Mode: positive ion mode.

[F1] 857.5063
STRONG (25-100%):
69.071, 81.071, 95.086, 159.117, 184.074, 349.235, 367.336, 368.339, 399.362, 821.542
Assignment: Low-mass fragments fit 95.086 C7H11+, 81.071 C6H9+, 69.071 C5H9+. No confident formula. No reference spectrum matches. Eluted at 892 s.

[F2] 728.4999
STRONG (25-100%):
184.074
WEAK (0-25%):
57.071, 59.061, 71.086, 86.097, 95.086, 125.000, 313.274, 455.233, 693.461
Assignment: Low-mass fragments fit 95.086 C7H11+, 86.097 C5H12N+, 71.086 C5H11+, 59.061 C2H7N2+, 57.071 C4H9+. No confident formula. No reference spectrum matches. Eluted at 631 s.

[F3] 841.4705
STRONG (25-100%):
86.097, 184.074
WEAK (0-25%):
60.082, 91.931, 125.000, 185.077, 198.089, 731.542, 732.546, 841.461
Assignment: Low-mass fragments fit 86.097 C5H12N+, 60.082 C3H10N+. No confident formula. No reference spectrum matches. Eluted at 650 s.

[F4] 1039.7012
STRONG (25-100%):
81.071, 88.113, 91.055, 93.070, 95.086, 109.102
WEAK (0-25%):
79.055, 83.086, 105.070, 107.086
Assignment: Low-mass fragments fit 109.102 C8H13+, 107.086 C8H11+, 105.070 C8H9+, 95.086 C7H11+, 93.070 C7H9+, 91.055 C7H7+, 88.113 C5H14N+, 83.086 C6H11+, 81.071 C6H9+, 79.055 C6H7+. No confident formula. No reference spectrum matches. Eluted at 873 s.

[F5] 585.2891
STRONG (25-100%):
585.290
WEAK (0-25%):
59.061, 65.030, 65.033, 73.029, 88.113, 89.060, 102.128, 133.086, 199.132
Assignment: Low-mass fragments fit 102.128 C6H16N+, 89.060 C4H9O2+, 88.113 C5H14N+, 73.029 C3H5O2+, 59.061 C2H7N2+. No confident formula. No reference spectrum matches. Eluted at 104 s.

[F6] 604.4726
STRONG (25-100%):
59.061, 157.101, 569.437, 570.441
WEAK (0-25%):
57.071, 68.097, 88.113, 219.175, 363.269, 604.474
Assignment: Losses from the precursor: H2O + NH3 to 569.437. Low-mass fragments fit 88.113 C5H14N+, 59.061 C2H7N2+. No confident formula. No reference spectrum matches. Eluted at 380 s.

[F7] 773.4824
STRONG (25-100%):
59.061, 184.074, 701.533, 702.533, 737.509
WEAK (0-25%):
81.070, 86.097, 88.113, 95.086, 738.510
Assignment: Losses from the precursor: HCl to 737.509. Low-mass fragments fit 95.086 C7H11+, 88.113 C5H14N+, 86.097 C5H12N+, 81.070 C6H9+, 59.061 C2H7N2+. No confident formula. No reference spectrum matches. Eluted at 667 s.

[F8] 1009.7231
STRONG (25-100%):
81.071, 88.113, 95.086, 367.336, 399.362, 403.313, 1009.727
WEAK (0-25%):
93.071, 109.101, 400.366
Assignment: Low-mass fragments fit 109.101 C8H13+, 95.086 C7H11+, 93.071 C7H9+, 88.113 C5H14N+, 81.071 C6H9+. No confident formula. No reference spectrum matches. Eluted at 854 s.

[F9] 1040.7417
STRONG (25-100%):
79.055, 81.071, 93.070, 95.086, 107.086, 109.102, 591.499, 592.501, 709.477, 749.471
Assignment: Low-mass fragments fit 109.102 C8H13+, 107.086 C8H11+, 95.086 C7H11+, 93.070 C7H9+, 81.071 C6H9+, 79.055 C6H7+. No confident formula. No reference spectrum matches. Eluted at 786 s.

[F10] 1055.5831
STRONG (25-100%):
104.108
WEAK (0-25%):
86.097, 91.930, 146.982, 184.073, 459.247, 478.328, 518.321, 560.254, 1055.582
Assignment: Low-mass fragments fit 104.108 C5H14NO+, 86.097 C5H12N+. No confident formula. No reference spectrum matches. Eluted at 233 s.

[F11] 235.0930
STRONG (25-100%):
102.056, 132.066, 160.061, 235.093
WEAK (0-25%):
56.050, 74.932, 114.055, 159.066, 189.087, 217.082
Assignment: [M+H]+ of C8H14N2O6, probably Ethylenediaminetriacetic acid, O=C(O)CNCCN(CC(=O)O)CC(=O)O. Likely class: Carboxylic acids and derivatives. Confidence 0.71. Eluted at 92 s.
Possible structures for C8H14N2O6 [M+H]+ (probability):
  Ethylenediaminetriacetic acid, O=C(O)CNCCN(CC(=O)O)CC(=O)O, p=71%
  none of these, p=29%
Peak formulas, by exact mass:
  56.050: C3H6N+
  102.056: C4H8NO2+ (piece *CCNCC(=O)O)
  114.055: C5H8NO2+
  132.066: C5H10NO3+
  159.066: C7H11O4+ loss of CH4N2O2
  160.061: C6H10NO4+ (piece *CCN(CC(=O)O)CC(=O)O)
  189.087: C7H13N2O4+ loss of CH2O2
  217.082: C8H13N2O5+ loss of H2O
  235.093: precursor

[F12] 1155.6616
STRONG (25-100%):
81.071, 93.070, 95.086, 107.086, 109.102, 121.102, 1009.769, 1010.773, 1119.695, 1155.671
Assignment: Losses from the precursor: HCl to 1119.695. Low-mass fragments fit 121.102 C9H13+, 109.102 C8H13+, 107.086 C8H11+, 95.086 C7H11+, 93.070 C7H9+, 81.071 C6H9+. No confident formula. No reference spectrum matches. Eluted at 802 s.

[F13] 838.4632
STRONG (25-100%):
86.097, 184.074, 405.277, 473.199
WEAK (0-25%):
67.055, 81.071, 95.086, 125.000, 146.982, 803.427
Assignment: Losses from the precursor: H2O + NH3 to 803.427. Low-mass fragments fit 95.086 C7H11+, 86.097 C5H12N+, 81.071 C6H9+, 67.055 C5H7+. No confident formula. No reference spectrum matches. Eluted at 728 s.

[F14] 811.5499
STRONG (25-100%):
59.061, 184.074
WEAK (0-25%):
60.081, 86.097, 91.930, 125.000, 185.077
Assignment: Low-mass fragments fit 86.097 C5H12N+, 60.081 C3H10N+, 59.061 C2H7N2+. No confident formula. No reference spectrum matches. Eluted at 696 s.

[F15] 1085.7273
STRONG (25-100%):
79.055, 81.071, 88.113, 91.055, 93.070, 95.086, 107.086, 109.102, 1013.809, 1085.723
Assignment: Low-mass fragments fit 109.102 C8H13+, 107.086 C8H11+, 95.086 C7H11+, 93.070 C7H9+, 91.055 C7H7+, 88.113 C5H14N+, 81.071 C6H9+, 79.055 C6H7+. No confident formula. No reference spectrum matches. Eluted at 802 s.

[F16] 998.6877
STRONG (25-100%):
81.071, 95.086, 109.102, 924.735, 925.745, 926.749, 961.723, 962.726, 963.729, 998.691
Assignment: Low-mass fragments fit 109.102 C8H13+, 95.086 C7H11+, 81.071 C6H9+. No confident formula. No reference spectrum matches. Eluted at 853 s.

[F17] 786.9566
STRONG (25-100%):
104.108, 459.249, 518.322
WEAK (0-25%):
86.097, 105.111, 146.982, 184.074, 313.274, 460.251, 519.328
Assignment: Low-mass fragments fit 104.108 C5H14NO+, 86.097 C5H12N+. No confident formula. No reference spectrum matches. Eluted at 231 s.

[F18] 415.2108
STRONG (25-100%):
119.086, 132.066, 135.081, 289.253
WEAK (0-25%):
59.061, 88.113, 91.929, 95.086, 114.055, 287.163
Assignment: Best ion formula, uncertain: C22H32NaO6+. Confidence 0.80. Eluted at 407 s.
Peak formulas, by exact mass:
  95.086: C7H11+
  119.086: C9H11+
  135.081: C9H11O+
  287.163: C16H24NaO3+

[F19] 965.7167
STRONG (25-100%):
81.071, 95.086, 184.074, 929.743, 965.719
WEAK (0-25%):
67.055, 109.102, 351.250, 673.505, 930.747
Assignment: Losses from the precursor: HCl to 929.743. Low-mass fragments fit 109.102 C8H13+, 95.086 C7H11+, 81.071 C6H9+, 67.055 C5H7+. No confident formula. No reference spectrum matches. Eluted at 830 s.

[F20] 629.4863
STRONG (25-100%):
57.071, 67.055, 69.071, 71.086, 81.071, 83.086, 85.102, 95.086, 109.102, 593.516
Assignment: Losses from the precursor: HCl to 593.516. Low-mass fragments fit 109.102 C8H13+, 95.086 C7H11+, 85.102 C6H13+, 83.086 C6H11+, 81.071 C6H9+, 71.086 C5H11+, 69.071 C5H9+, 67.055 C5H7+, 57.071 C4H9+. Tentative formulas, best first: C38H65N2O5+ (score 0.10, explains 91%). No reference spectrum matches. Eluted at 743 s.

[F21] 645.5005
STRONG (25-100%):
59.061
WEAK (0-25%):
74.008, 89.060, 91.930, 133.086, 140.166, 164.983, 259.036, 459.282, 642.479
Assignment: Low-mass fragments fit 89.060 C4H9O2+, 59.061 C2H7N2+. No confident formula. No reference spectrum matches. Eluted at 379 s.

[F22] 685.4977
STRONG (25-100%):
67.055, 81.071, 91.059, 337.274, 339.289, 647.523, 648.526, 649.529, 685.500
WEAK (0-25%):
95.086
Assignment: Low-mass fragments fit 95.086 C7H11+, 81.071 C6H9+, 67.055 C5H7+. No confident formula. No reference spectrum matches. Eluted at 794 s.

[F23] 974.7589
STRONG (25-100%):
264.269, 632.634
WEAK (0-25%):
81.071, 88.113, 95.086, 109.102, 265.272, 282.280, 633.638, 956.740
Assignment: Ion C54H104NO13+, likely [M+H]+ of C54H103NO13; structure open. Likely class: Sphingolipids. A better scan would help confirm this. Confidence 0.90. Eluted at 858 s.
Peak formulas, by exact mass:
  81.071: C6H9+
  88.113: C5H14N+
  95.086: C7H11+
  109.102: C8H13+
  264.269: C18H34N+
  282.280: C18H36NO+
  632.634: C42H82NO2+
  956.740: C54H102NO12+ loss of H2O

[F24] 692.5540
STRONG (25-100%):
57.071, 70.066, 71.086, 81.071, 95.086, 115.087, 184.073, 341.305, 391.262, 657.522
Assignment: Likely the lipid PC O-30:0 (C38H78NO7P, [M+H]+). A better scan would help confirm this. Confidence 0.77. Eluted at 777 s.
Peak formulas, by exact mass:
  57.071: C4H9+
  70.066: C4H8N+
  71.086: C5H11+
  81.071: C6H9+
  95.086: C7H11+
  341.305: C21H41O3+
  391.262: C20H40O5P+
  657.522: C38H74O6P+ loss of H2O + NH3

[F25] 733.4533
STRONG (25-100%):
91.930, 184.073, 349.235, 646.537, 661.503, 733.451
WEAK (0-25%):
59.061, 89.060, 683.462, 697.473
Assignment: Low-mass fragments fit 89.060 C4H9O2+, 59.061 C2H7N2+. No confident formula. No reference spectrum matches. Eluted at 628 s.

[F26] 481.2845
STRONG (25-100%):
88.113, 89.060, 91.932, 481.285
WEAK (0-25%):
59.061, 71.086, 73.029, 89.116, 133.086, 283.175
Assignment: Best ion formula, uncertain: C30H38N2NaO2+. Another ion of the same compound would help confirm this. Confidence 0.70. Eluted at 450 s.
Peak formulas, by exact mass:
  59.061: C2H7N2+
  71.086: C5H11+
  73.029: C3H5O2+
  88.113: C5H14N+
  481.285: precursor

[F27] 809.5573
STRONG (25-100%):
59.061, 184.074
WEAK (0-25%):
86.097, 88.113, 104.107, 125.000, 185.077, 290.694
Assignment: Low-mass fragments fit 86.097 C5H12N+, 59.061 C2H7N2+. No confident formula. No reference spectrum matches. Eluted at 654 s.

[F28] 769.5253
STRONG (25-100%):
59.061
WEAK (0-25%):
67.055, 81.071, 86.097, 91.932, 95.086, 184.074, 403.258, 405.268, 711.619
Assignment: Low-mass fragments fit 81.071 C6H9+, 59.061 C2H7N2+. No confident formula. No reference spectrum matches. Eluted at 637 s.

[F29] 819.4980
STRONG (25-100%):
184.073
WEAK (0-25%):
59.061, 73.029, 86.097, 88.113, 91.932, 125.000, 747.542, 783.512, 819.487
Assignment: Low-mass fragments fit 86.097 C5H12N+, 59.061 C2H7N2+. No confident formula. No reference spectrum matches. Eluted at 360 s.

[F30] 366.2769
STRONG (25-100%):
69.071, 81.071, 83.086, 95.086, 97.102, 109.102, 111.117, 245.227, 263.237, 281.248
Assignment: Ion C19H41ClNO3+, likely [M+NH4]+ of C19H37ClO3; structure open. Another ion of the same compound would help confirm this. Confidence 0.85. Eluted at 315 s.
Peak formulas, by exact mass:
  69.071: C5H9+
  81.071: C6H9+
  83.086: C6H11+
  95.086: C7H11+
  97.102: C7H13+
  109.102: C8H13+
  111.117: C8H15+

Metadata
Source: Homo sapiens
MS platform: Q-Exactive
Preparation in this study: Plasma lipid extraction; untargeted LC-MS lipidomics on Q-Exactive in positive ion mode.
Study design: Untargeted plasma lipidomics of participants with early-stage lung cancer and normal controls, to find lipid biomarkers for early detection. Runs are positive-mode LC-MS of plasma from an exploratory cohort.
Method: positive mode LC-MS, Q-Exactive
Clinical group: normal control
Material: plasma
Study: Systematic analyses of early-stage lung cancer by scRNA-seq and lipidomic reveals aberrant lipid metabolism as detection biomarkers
